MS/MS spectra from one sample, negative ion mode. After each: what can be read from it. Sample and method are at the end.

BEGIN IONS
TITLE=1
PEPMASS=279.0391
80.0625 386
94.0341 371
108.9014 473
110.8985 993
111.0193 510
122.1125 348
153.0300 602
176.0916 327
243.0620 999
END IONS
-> Tentatively Pseudouridine, O=c1[nH]cc(C2OC(CO)C(O)C2O)c(=O)[nH]1 or a related isomer (C9H12N2O6, [M+Cl]-). The spectrum may be mixed. RT = 249 s Energy setting: 35.

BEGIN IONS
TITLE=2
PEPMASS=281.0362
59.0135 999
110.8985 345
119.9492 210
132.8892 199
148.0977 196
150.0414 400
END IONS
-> Ion formula probably C9H12ClN2O6-. The selected precursor is its M+2 isotope peak. The spectrum may be mixed. RT = 254 s Energy setting: 35.

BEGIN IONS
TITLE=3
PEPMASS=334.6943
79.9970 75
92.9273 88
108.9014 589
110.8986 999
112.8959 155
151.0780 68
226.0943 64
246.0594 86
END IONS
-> Likely inorganic or metal-containing ion. Estimated probability 0.80. RT = 256 s Energy setting: 35.

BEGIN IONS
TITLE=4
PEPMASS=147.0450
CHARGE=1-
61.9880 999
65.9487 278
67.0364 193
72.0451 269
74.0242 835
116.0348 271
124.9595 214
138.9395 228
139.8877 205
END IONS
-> Ion formula probably C9H7O2-. Some main peaks are unassigned, so the spectrum may be mixed. RT = 258 s Energy setting: 35.

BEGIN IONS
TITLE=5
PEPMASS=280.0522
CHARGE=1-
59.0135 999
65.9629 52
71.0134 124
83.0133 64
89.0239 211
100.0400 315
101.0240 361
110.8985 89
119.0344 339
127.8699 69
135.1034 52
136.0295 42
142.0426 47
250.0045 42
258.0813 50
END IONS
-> Formula: undetermined. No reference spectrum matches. RT = 263 s Energy setting: 35.

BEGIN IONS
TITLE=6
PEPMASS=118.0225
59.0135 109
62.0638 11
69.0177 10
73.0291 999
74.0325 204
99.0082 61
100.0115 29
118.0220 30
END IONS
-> Ion formula probably C4H5O4-. The selected precursor is its M+1 isotope peak. Estimated probability 0.66. RT = 265 s Energy setting: 35.

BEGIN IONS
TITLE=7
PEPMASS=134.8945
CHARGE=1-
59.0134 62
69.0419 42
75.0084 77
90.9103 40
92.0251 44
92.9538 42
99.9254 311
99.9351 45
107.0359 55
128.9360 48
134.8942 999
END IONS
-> Formula: undetermined. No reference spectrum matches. RT = 269 s Energy setting: 35.

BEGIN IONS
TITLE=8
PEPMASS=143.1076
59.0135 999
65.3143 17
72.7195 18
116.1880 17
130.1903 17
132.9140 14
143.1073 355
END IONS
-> C8H15O2-; most likely C8H16O2 as [M-H]-. No structure assigned. A better scan would help confirm this. Estimated probability 0.75. RT = 271 s Energy setting: 35.
Chance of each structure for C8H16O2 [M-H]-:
  Hexyl acetate, CCCCCCOC(C)=O: 0.22
  other: 0.78
Peak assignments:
  59.0135 = C2H3O2-
  143.1073 = C8H15O2- precursor

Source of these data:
Species: Vibrio cholerae
Acquired on: Thermo Fusion Orbitrap
Sample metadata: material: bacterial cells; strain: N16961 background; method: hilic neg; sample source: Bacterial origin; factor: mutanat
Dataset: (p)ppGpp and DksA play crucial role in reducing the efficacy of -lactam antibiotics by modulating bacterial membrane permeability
